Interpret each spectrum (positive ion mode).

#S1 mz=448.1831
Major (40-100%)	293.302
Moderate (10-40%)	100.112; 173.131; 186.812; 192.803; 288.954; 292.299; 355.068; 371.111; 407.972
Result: Small ions: 173.131 C13H17+, 100.112 C6H14N+. Elutes at 19.3 min.

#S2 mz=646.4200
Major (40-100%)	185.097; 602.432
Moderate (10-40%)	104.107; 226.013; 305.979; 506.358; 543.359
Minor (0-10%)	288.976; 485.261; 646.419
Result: Mass differences fit CO2 to 602.432. Small ions: 104.107 C5H14NO+. Elutes at 21.1 min.

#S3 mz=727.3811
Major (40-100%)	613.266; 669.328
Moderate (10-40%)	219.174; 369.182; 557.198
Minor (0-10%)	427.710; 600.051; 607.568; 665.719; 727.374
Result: Tentative formulas, best first: C32H59N2O16+ 0.09. Elutes at 20.4 min.

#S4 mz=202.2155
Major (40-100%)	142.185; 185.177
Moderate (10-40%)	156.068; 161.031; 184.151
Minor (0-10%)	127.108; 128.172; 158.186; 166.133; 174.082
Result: Best ion formula, uncertain: C12H28NO+. Some main peaks are unassigned, so the spectrum may be mixed. Elutes at 17.2 min.

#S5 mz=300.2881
Major (40-100%)	282.278 [C18H36NO+ loss of H2O]
Moderate (10-40%)	252.267 [C17H34N+ loss of CH4O2]; 298.105; 300.286 [C18H38NO2+ (precursor)]
Minor (0-10%)	95.086 [C7H11+]; 121.101; 229.046; 240.099; 264.269 [C18H34N+ loss of 2 H2O]; 266.090
Result: Ion C18H38NO2+, likely [M+H]+ of C18H37NO2; structure open. Elutes at 17.3 min.

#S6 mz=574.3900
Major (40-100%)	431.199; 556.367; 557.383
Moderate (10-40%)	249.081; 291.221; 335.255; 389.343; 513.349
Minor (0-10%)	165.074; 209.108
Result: The ion is C30H56NO9+. This scan alone may not settle the call. Some main peaks are unassigned, so the spectrum may be mixed. Elutes at 17.3 min.

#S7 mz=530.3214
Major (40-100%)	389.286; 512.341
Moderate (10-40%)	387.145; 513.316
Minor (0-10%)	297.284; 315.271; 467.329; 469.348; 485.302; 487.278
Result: The ion is C27H49NO7P+. This scan alone may not settle the call. Some main peaks are unassigned, so the spectrum may be mixed. Elutes at 17.6 min.

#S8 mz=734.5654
Major (40-100%)	183.999 [C3H7NO6P+]
Moderate (10-40%)	549.510; 716.520
Minor (0-10%)	184.832; 593.451; 636.744; 675.515; 690.638; 717.488; 725.674
Result: Best ion formula, uncertain: C40H81NO8P+. This scan alone may not settle the call. Elutes at 20.6 min.

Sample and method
Organism or sample type: Mus musculus
Mass spectrometer: LTQ Orbitrap Velos
Sample: method: lipidomics LC-MS/MS positive mode, LTQ Orbitrap Velos; time: 4 days; treatment: mock infection (PBS); material: lung
Dataset: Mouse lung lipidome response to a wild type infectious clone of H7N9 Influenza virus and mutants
